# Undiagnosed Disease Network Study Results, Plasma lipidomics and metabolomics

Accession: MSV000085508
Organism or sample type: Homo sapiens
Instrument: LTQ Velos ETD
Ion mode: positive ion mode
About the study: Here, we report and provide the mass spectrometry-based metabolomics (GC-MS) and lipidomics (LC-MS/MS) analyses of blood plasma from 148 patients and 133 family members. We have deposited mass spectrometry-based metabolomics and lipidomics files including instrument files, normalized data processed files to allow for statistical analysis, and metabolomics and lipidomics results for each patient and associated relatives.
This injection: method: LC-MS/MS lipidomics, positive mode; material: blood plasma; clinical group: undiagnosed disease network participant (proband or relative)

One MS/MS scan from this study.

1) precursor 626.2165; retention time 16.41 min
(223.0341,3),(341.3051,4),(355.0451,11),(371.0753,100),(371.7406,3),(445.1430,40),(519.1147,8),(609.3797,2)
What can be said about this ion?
Reads as siloxane background ion. This scan alone may not settle the call. Confidence 0.93.
